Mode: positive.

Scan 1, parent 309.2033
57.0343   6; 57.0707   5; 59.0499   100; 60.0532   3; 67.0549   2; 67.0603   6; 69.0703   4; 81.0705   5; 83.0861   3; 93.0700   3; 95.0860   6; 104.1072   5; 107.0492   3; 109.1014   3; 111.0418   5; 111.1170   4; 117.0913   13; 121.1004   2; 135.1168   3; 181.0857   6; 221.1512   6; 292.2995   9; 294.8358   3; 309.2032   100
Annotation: [M+Na]+ of C16H30O4; best candidate, uncertain: 2,2,4-Trimethyl-1,3-pentadienol diisobutyrate, CC(C)C(=O)OCC(C)(C)C(OC(=O)C(C)C)C(C)C. Estimated probability 0.50. RT = 22.2 min.
Possible structures for C16H30O4 [M+Na]+ (probability): 2,2,4-Trimethyl-1,3-pentadienol diisobutyrate, CC(C)C(=O)OCC(C)(C)C(OC(=O)C(C)C)C(C)C 50%; not listed 50%

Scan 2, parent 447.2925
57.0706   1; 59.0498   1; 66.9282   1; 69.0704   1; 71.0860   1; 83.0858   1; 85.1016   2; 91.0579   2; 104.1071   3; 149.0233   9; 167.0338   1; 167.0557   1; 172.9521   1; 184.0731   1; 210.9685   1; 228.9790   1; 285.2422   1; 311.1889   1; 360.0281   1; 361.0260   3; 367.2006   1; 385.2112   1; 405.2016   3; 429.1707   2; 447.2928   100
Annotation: Composition C21H44NaO8+; not identified further. This ion alone may not settle the call. RT = 22.2 min

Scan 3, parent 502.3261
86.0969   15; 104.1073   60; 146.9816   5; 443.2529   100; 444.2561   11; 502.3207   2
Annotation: Neutral losses: C3H9N to 443.2529. Ion C24H50NNaO6P+, likely [M+Na]+ of C24H50NO6P; structure open. Class: Glycerophospholipids. Estimated probability 1.00. RT = 22.2 min

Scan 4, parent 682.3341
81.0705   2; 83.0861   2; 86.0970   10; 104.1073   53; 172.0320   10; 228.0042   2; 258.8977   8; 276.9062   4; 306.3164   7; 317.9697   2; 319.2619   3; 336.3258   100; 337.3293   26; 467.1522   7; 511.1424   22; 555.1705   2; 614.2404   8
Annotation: Fragments with one fitting formula: 104.1073 C5H14NO+, 86.0970 C5H12N+. No formula scored well. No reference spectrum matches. RT = 22.2 min

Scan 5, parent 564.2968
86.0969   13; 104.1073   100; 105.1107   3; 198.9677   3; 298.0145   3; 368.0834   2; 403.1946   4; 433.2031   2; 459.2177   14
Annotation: Fragments with one fitting formula: 104.1073 C5H14NO+, 86.0969 C5H12N+. No formula scored well. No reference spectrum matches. RT = 22.2 min

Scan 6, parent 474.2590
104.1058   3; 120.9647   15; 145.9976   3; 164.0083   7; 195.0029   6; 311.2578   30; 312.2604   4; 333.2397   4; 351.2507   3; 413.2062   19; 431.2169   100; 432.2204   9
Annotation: A weak lead: LPE 16:1, C21H42NO7P, [M+Na]+. Estimated probability 0.52. RT = 22.2 min

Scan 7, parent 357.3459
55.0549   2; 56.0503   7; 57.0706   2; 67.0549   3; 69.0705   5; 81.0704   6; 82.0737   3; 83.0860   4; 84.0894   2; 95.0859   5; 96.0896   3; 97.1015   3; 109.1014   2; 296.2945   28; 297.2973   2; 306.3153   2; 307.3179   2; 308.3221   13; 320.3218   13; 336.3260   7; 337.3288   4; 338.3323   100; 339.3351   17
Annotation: Fragments with one fitting formula: 81.0704 C6H9+, 56.0503 C3H6N+. No formula scored well. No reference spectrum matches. RT = 22.2 min

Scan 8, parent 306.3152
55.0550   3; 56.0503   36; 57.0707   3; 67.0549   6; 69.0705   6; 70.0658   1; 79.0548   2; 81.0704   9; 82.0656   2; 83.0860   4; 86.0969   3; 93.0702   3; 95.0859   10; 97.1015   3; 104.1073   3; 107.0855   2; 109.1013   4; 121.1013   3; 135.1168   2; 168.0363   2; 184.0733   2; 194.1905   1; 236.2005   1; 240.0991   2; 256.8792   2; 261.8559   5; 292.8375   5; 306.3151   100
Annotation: Fragments with one fitting formula: 95.0859 C7H11+, 81.0704 C6H9+, 56.0503 C3H6N+. Formula candidates: C21H40N+, score 0.84. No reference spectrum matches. RT = 22.2 min

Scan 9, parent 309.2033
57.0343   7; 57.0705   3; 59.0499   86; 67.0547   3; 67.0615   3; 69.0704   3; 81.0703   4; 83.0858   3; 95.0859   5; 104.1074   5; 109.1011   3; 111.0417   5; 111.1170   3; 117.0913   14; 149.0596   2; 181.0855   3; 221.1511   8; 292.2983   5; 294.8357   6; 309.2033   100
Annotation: [M+Na]+ of C16H30O4; best candidate, uncertain: 2,2,4-Trimethyl-1,3-pentadienol diisobutyrate, CC(C)C(=O)OCC(C)(C)C(OC(=O)C(C)C)C(C)C. Estimated probability 0.51. RT = 22.2 min.
Possible structures for C16H30O4 [M+Na]+ (probability): 2,2,4-Trimethyl-1,3-pentadienol diisobutyrate, CC(C)C(=O)OCC(C)(C)C(OC(=O)C(C)C)C(C)C 51%; not listed 49%

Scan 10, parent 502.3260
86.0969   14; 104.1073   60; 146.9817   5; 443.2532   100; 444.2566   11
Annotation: Neutral losses: C3H9N to 443.2532. Ion C24H50NNaO6P+, likely [M+Na]+ of C24H50NO6P; structure open. Class: Glycerophospholipids. Estimated probability 1.00. RT = 22.3 min

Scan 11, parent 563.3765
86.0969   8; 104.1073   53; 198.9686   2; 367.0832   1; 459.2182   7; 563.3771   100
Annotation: Fragments with one fitting formula: 104.1073 C5H14NO+, 86.0969 C5H12N+. No formula scored well. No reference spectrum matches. RT = 22.3 min

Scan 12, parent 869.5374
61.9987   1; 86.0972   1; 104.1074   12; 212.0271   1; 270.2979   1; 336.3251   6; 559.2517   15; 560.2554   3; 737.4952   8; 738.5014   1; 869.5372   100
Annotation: Neutral losses: C5H8O4 to 737.4952. Fragments with one fitting formula: 104.1074 C5H14NO+, 86.0972 C5H12N+. No formula scored well. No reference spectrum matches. RT = 22.3 min

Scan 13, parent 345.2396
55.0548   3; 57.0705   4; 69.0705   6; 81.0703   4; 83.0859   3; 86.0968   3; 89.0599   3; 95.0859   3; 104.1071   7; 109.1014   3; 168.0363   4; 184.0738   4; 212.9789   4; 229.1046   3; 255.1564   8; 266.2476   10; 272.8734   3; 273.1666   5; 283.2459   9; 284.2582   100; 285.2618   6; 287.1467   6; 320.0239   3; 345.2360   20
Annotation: Fragments with one fitting formula: 104.1071 C5H14NO+, 69.0705 C5H9+. No formula scored well. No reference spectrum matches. RT = 22.3 min

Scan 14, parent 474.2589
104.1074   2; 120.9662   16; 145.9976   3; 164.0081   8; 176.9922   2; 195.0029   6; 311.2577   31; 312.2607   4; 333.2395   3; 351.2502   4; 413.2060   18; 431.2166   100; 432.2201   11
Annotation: A weak lead: LPE 16:1, C21H42NO7P, [M+Na]+. Estimated probability 0.52. RT = 22.3 min

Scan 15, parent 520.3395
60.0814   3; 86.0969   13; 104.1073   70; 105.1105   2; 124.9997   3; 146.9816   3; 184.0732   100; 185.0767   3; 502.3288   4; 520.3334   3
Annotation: Ion C26H51NO7P+, likely [M+H]+ of C26H50NO7P; structure open. Class: Glycerophospholipids. Estimated probability 0.96. RT = 22.3 min

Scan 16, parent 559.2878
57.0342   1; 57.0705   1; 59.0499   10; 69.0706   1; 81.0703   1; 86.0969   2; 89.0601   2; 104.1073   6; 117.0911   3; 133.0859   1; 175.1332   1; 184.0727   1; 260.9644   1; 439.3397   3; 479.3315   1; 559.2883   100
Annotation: Fragments with one fitting formula: 117.0911 C6H13O2+, 104.1073 C5H14NO+, 59.0499 C3H7O+. No formula scored well. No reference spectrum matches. RT = 22.3 min

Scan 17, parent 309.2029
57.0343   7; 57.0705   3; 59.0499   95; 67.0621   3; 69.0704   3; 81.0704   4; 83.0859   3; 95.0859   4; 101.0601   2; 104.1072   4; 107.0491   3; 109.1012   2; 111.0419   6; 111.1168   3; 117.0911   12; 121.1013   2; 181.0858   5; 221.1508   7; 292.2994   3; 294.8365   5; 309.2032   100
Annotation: [M+Na]+ of C16H30O4; best candidate, uncertain: 2,2,4-Trimethyl-1,3-pentadienol diisobutyrate, CC(C)C(=O)OCC(C)(C)C(OC(=O)C(C)C)C(C)C. Estimated probability 0.51. RT = 22.3 min.
Possible structures for C16H30O4 [M+Na]+ (probability): 2,2,4-Trimethyl-1,3-pentadienol diisobutyrate, CC(C)C(=O)OCC(C)(C)C(OC(=O)C(C)C)C(C)C 51%; not listed 49%

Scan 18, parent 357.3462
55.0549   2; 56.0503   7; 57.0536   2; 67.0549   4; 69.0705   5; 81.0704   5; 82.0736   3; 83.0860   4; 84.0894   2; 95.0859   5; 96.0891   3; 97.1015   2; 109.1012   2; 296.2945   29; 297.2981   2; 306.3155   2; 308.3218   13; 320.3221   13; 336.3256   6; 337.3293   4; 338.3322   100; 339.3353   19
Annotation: Fragments with one fitting formula: 69.0705 C5H9+, 56.0503 C3H6N+. No formula scored well. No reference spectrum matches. RT = 22.4 min

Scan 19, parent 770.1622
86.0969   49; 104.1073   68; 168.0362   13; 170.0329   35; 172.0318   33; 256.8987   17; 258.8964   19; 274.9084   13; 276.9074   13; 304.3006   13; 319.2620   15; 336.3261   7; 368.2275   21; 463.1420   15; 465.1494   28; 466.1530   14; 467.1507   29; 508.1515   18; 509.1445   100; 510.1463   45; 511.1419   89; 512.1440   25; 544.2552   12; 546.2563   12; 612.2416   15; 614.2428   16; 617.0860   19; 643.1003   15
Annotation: Fragments with one fitting formula: 104.1073 C5H14NO+, 86.0969 C5H12N+. No formula scored well. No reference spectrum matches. RT = 22.4 min

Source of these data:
Sample origin: Bathymodiolus azoricus
MS platform: Q Exactive
Study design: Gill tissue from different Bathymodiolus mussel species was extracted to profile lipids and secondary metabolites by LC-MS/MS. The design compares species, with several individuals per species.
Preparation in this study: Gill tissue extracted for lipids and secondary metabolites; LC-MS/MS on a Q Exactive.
Sample: material: gill tissue
Title: Bathymodiolus comp
